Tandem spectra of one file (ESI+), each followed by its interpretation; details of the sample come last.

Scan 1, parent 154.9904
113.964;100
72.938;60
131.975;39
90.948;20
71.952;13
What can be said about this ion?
Reads as inorganic or metal-containing ion. Estimated probability 0.80. Elutes at 6.5 min.

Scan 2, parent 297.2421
99.080;100 = C6H11O+
71.086;81 = C5H11+
279.232;71 = C18H31O2+ loss of H2O
147.117;63 = C11H15+
283.031;62
81.070;52 = C6H9+
95.086;51 = C7H11+
165.128;16 = C11H17O+
121.101;15 = C9H13+
281.051;14
67.055;13 = C5H7+
261.222;12 = C18H29O+ loss of 2 H2O
109.101;12 = C8H13+
243.211;12 = C18H27+ loss of 3 H2O
69.070;12 = C5H9+
135.117;11 = C10H15+
145.101;11 = C11H13+
93.070;11 = C7H9+
What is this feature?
A weak lead: FA 18:2;O, C18H32O3, [M+H]+. Estimated probability 0.66. Elutes at 6.8 min.

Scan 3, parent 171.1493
171.149;100 = precursor
89.071;85 = C3H9N2O+ loss of C6H10
72.045;61 = C3H6NO+ loss of C6H13N
148.978;34
88.953;19
83.086;14 = C6H11+ (*C1CCCCC1)
130.967;10
55.055;5 = C4H7+
72.938;4
107.950;4
89.940;3
100.113;3
156.094;2
143.086;2
165.023;2
What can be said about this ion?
[M+H]+ of C9H18N2O, probably 3-Cyclohexyl-1,1-dimethylurea, CN(C)C(=O)NC1CCCCC1. Estimated probability 0.74. Elutes at 6.4 min.
Possible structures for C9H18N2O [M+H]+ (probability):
- 3-Cyclohexyl-1,1-dimethylurea, CN(C)C(=O)NC1CCCCC1, p=0.74
- not listed, p=0.26

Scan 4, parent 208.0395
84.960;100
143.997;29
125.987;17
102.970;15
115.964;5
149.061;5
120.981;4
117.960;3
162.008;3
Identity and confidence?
Probably not a sample metabolite as such: calcium adduct ion, CaC7H10N3O2+. Estimated probability 0.80. Elutes at 6.6 min.

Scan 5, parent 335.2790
89.060;100
133.086;33
71.086;27 = C5H11+
85.101;25 = C6H13+
57.070;19 = C4H9+
195.123;15 = C8H19O5+
107.070;6 = C4H11O3+
177.113;6
151.097;5 = C6H15O4+
83.086;5 = C6H11+
Which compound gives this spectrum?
Tentatively 2-[2-[2-(2-decoxyethoxy)ethoxy]ethoxy]ethanol, CCCCCCCCCCOCCOCCOCCOCCO or a related isomer (C18H38O5, [M+H]+). Likely class: Organooxygen compounds. Estimated probability 0.70. Elutes at 6.3 min.
Possible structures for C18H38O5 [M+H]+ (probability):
- 2-[2-[2-(2-decoxyethoxy)ethoxy]ethoxy]ethanol, CCCCCCCCCCOCCOCCOCCOCCO, p=0.70
- not listed, p=0.30

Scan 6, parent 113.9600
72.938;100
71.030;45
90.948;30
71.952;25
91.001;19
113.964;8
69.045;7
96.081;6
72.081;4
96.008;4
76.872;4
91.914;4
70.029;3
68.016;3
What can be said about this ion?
Unassigned. Elutes at 6.5 min.

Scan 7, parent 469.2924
429.298;100
155.011;72 = C3H8O5P+
98.984;23 = H4O4P+
229.047;6 = C6H14O7P+
89.060;5 = C4H9O2+
173.021;5 = C3H10O6P+
95.086;5 = C7H11+
466.378;4
83.086;4 = C6H11+
81.070;4 = C6H9+
109.101;4
57.034;4
Identity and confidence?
A weak lead: LPG O-16:1, C22H45O8P, [M+H]+. Estimated probability 0.65. Elutes at 6.7 min.

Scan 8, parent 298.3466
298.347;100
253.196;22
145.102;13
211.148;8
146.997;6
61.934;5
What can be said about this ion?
Ion formula probably C20H44N+. Elutes at 6.7 min.

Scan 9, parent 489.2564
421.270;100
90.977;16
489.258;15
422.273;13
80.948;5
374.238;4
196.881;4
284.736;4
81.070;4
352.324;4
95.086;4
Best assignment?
Tentative formulas, best first: C30H37N2O2S+, score 0.23. Elutes at 6.7 min.

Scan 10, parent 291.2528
89.060;100
85.101;32 = C6H13+
71.086;27 = C5H11+
57.070;27 = C4H9+
151.097;26 = C6H15O4+
133.086;14
273.184;5
90.977;4
251.795;3
70.892;3
Identity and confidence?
Likely 2-[2-(2-decoxyethoxy)ethoxy]ethanol, CCCCCCCCCCOCCOCCOCCO or a close isomer (C16H34O4, [M+H]+). Estimated probability 0.74. Elutes at 6.3 min.
Possible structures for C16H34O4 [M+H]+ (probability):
- 2-[2-(2-decoxyethoxy)ethoxy]ethanol, CCCCCCCCCCOCCOCCOCCO, p=0.74
- not listed, p=0.26

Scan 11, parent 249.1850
249.186;100 = precursor
193.122;66 = C12H17O2+ loss of C4H8
57.070;18 = C4H9+
66.075;7
54.071;7
Annotation?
Ion C16H25O2+, likely [M+H]+ of C16H24O2; structure open. Estimated probability 0.84. Elutes at 6.4 min.
Possible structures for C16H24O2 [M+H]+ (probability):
- 3',5'-Bis(tert-butyl)-4'-hydroxyacetophenone, CC(=O)c1cc(C(C)(C)C)c(O)c(C(C)(C)C)c1, p=0.49
- 4-tert-butyl-3-methoxy-2-(3-methylbut-2-enyl)phenol, COc1c(C(C)(C)C)ccc(O)c1CC=C(C)C, p=0.18
- 4-tert-butyl-2,2,6,7-tetramethyl-3H-1-benzofuran-5-ol, Cc1c(C)c2c(c(C(C)(C)C)c1O)CC(C)(C)O2, p=0.03
- not listed, p=0.30

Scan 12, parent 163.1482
163.148;100 = precursor
105.034;59
107.086;58 = C8H11+ loss of C4H8
81.070;53 = C6H9+ loss of C6H10
100.025;45
121.101;35 = C9H13+ loss of C3H6
95.086;28 = C7H11+ loss of C5H8
93.070;28 = C7H9+ loss of C5H10
113.964;11
121.958;9
67.055;8 = C5H7+ loss of C7H12
83.086;8 = C6H11+ loss of C6H8
118.034;8
145.101;8
135.117;8 = C10H15+ loss of C2H4
72.938;6
72.942;6
69.989;6
Which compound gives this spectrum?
Composition C12H19+; not identified further. Estimated probability 0.99. Elutes at 6.8 min.

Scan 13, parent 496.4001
425.342;100 = C29H45O2+ loss of H9NO3
443.353;48 = C29H47O3+ loss of 2 H2O + NH3
145.102;18 = C11H13+
426.344;17
213.164;7 = C16H21+
227.180;7 = C17H23+
329.246;6
107.086;6 = C8H11+
159.117;6 = C12H15+
147.117;6 = C11H15+
91.912;5
95.086;5 = C7H11+
81.070;4 = C6H9+
444.358;4
135.118;4 = C10H15+
204.182;4
133.101;4
171.116;4
Identity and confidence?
Tentatively CCC(CCC(C)C1CCC2C3C(O)CC4CC(O)CCC4(C)C3CC(O)C12C)C(C)C(=O)O or a related isomer (C29H50O5, [M+NH4]+). Estimated probability 0.52. Elutes at 6.5 min.

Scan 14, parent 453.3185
453.320;100 = precursor
115.037;31 = C3H8NaO3+
188.120;1
379.298;1
329.185;1
195.042;1
256.316;1
Identity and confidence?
Ion C24H46NaO6+, likely [M+Na]+ of C24H46O6; structure open. Estimated probability 0.70. Elutes at 6.6 min.

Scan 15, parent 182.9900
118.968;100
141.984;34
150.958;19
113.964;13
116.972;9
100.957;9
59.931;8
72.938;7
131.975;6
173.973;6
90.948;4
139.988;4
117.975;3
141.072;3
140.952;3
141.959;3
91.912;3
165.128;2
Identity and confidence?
Reads as inorganic or metal-containing ion. Estimated probability 0.80. Elutes at 6.5 min.

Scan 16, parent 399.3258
399.327;100 = precursor
199.074;45
95.086;45 = C7H11+
57.070;43 = C4H9+
147.117;43 = C11H15+
109.101;39 = C8H13+
161.133;39 = C12H17+
215.180;36 = C16H23+
81.070;36 = C6H9+
121.101;31 = C9H13+
135.117;27 = C10H15+
299.162;23
201.164;23 = C15H21+
83.086;23 = C6H11+
101.096;22 = C6H13O+
194.936;22
189.164;15 = C14H21+
119.086;13 = C9H11+
What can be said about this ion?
Ion C27H43O2+, likely [M+H-2H2O]+ of C27H46O4; structure open. Likely class: Steroids and steroid derivatives. Estimated probability 0.71. Elutes at 6.7 min.
Possible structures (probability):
- 3beta,7beta-Dihydroxy-5beta-cholestan-26-oic acid, CC(CCCC(C)C1CCC2C3C(O)CC4CC(O)CCC4(C)C3CCC12C)C(=O)O as [M+H-2H2O]+, p=0.20
- 3-hydroxy-5-cholestenoic acid, CC(CCCC(C)C1CCC2C3CC=C4CC(O)CCC4(C)C3CCC12C)C(=O)O as [M+H-H2O]+, p=0.20
- not listed, p=0.60

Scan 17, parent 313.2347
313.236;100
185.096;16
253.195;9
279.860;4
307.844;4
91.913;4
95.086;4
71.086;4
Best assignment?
Composition C16H34NaO4+; not identified further. Another ion of the same compound would help confirm this. Elutes at 6.3 min.

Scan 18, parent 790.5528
227.201;100 = C14H27O2+
89.060;30 = C4H9O2+
133.086;18 = C6H13O3+
228.204;7
460.911;5
593.102;4
575.688;4
207.023;4
123.836;4
What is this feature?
Likely CCCCCCCCCCCC(=O)OCCOCCOCCOCCOCCOCCOCCOCCOCCOCCOCCOCCOCCO or a close isomer (C38H76O15, [M+NH4]+). Likely class: Fatty Acyls. Estimated probability 0.72. Elutes at 6.6 min.
Possible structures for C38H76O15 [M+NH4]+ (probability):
- CCCCCCCCCCCC(=O)OCCOCCOCCOCCOCCOCCOCCOCCOCCOCCOCCOCCOCCO, p=0.72
- not listed, p=0.28

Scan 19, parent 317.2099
317.210;100 = precursor
149.097;22 = C10H13O+
271.205;10 = C19H27O+ loss of CH2O2
189.127;5 = C13H17O+
78.096;5
138.958;5
168.078;5 = C9H12O3+•
248.028;5
120.049;4
What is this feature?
Ion formula probably C20H29O3+. A better scan would help confirm this. Estimated probability 0.88. Elutes at 6.6 min.
Possible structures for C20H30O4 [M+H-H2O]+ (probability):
- CC(C)C1(O)C=C2C(=O)CC3C(C)(C(=O)O)CCCC3(C)C2CC1, p=0.14
- not listed, p=0.86

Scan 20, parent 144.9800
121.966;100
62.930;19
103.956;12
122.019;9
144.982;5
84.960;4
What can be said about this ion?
Reads as inorganic or metal-containing ion. Estimated probability 0.80. Elutes at 6.5 min.

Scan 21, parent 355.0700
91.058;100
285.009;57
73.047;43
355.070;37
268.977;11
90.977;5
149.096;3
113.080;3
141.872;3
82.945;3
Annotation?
Reads as siloxane background ion. Estimated probability 0.95. Elutes at 6.8 min.

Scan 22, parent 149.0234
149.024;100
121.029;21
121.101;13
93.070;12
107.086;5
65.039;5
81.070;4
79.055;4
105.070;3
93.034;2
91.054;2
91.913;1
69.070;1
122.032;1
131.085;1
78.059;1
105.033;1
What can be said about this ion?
Composition C8H5O3+; not identified further. Elutes at 6.8 min.

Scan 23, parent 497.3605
497.363;100 = precursor
425.342;25 = C29H45O2+ loss of CH5NaO2
345.242;15 = C22H33O3+
443.352;12
426.346;11
329.246;6 = C20H34NaO2+
207.099;4 = C10H16NaO3+
145.102;3 = C11H13+
280.900;3
91.913;3
266.322;3
107.085;3 = C8H11+
255.210;2 = C19H27+
77.076;2
What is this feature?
Ion formula probably C30H50NaO4+. Estimated probability 0.60. Elutes at 6.3 min.
Possible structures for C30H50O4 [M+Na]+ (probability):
- CC(C)=CCCC(C)=CC(O)CC(C)=CCCC1(C)C(CCCO)C(=C(C)C=O)CCC1(C)O, p=0.27
- Penidifarnesylin A, CC(C)=CCC(O)C(C)=CC(O)CC(C)=CCCC=C(C)CC(O)C=C(C)C(O)CC=C(C)C, p=0.04
- not listed, p=0.69

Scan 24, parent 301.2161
301.215;100 = precursor
255.213;36
133.102;32 = C10H13+
109.102;28 = C8H13+
199.149;26 = C15H19+
147.117;16 = C11H15+
145.102;11 = C11H13+
273.160;10
123.118;8 = C9H15+
272.017;8
171.118;7
What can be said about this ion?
Composition C20H29O2+; not identified further. Estimated probability 1.00. Elutes at 6.6 min.

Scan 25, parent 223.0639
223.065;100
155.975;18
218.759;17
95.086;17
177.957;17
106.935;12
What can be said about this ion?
Reads as inorganic or metal-containing ion. A better scan would help confirm this. Estimated probability 0.78. Elutes at 6.8 min.

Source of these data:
Organism or sample type: Rattus norvegicus
Instrument: Q Exactive
Preparation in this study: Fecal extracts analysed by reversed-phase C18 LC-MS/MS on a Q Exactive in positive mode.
Setting: normal light-dark cycle
Treatment: control diet
Material: feces
Title: ONR Primary - Rat - fecal
MassIVE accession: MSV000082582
